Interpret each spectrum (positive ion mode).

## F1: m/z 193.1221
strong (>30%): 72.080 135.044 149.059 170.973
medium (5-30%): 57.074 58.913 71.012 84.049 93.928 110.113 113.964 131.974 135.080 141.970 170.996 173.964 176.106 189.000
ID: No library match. No confident formula. Small ions: 135.080 C9H11O+, 72.080 C4H10N+. tR 0.9 min.

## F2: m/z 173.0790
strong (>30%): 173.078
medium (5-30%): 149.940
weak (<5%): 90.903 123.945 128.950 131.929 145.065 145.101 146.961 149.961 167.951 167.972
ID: Reads as inorganic or metal-containing ion. Estimated probability 0.80. tR 1.0 min.

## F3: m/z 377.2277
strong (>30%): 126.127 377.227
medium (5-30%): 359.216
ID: Tentative composition C17H33N2O7+. This scan alone may not settle the call. Estimated probability 0.76. tR 1.5 min.
Candidates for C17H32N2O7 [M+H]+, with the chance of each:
  CCCC1CC(C(=O)NC(C(C)O)C2OC(O)C(O)C(O)C2O)N(C)C1, p=0.31
  none of these, p=0.69

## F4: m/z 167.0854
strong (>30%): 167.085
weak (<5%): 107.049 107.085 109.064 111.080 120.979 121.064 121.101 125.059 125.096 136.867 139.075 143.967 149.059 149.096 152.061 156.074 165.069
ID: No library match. No confident formula. tR 1.5 min.

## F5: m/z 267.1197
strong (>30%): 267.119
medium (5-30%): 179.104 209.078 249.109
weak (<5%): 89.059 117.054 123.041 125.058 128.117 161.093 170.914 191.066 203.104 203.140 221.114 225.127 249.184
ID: Likely formula C12H20O5 ([M+Na]+, ion C12H20NaO5+). Estimated probability 0.88. tR 3.0 min.

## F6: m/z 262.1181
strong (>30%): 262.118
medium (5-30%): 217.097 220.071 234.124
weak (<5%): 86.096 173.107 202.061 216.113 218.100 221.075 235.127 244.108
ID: Likely Imazapyr, CC(C)C1(C)NC(c2ncccc2C(=O)O)=NC1=O (C13H15N3O3, [M+H]+). Estimated probability 0.84. tR 3.5 min.
Candidates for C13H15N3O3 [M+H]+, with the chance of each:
  Imazapyr, CC(C)C1(C)NC(c2ncccc2C(=O)O)=NC1=O, p=0.84
  none of these, p=0.16

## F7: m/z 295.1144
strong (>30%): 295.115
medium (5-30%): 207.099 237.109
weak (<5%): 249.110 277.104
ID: Likely formula C13H20O6 ([M+Na]+, ion C13H20NaO6+). Estimated probability 0.89. tR 3.6 min.

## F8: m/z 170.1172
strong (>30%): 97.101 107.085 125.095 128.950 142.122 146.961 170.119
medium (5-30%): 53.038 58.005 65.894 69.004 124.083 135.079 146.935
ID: Composition C9H16NO2+; not identified further. Possibly formed in the source. Estimated probability 0.99. tR 4.9 min.

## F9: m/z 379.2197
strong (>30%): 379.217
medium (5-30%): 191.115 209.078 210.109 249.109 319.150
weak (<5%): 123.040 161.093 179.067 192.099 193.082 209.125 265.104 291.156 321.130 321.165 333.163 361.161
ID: Likely formula C18H32N2O5 ([M+Na]+, ion C18H32N2NaO5+). Estimated probability 0.86. tR 5.6 min.

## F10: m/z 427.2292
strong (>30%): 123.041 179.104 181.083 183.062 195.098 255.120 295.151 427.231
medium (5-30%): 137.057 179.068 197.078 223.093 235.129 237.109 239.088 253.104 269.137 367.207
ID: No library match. Tentative formulas, best first: C20H36NaO8+ (89% of fragment height). Losses from the precursor: C2H4O2 to 367.207. tR 5.9 min.

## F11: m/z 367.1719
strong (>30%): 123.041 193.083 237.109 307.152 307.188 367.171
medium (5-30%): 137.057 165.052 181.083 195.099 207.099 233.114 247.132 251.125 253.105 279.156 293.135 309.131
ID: Likely formula C17H28O7 ([M+Na]+, ion C17H28NaO7+). Estimated probability 0.77. tR 6.4 min.

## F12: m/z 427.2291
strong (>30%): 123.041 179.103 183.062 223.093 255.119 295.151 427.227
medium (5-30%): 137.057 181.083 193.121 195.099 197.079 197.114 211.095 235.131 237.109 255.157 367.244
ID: Likely formula C20H36O8 ([M+Na]+, ion C20H36NaO8+). Estimated probability 0.85. tR 7.2 min.

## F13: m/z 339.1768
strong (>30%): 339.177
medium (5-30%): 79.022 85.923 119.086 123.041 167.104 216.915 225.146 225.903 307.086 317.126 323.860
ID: Tentative composition C16H28NaO6+. tR 7.4 min.

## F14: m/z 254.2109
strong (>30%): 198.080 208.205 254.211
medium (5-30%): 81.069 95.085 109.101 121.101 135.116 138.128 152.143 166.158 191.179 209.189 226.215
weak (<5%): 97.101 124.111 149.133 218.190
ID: Composition C15H28NO2+; not identified further. Estimated probability 0.98. tR 7.7 min.

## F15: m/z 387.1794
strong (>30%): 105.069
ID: Tentatively Cc1ccc(C2OC3COC(c4ccc(C)cc4)OC3C(C(O)CO)O2)cc1 (C22H26O6, [M+H]+). Estimated probability 0.56. tR 7.9 min.
Candidates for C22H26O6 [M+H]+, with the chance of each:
  Cc1ccc(C2OC3COC(c4ccc(C)cc4)OC3C(C(O)CO)O2)cc1, p=0.56
  Cc1ccc(Cc2cc3c(cc2C)COC32OC(CO)C(O)C(O)C2O)cc1, p=0.03
  none of these, p=0.41

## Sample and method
Acquired on: LTQ Orbitrap Elite
Material: sea spray aerosol on filter
Run type: standard
Data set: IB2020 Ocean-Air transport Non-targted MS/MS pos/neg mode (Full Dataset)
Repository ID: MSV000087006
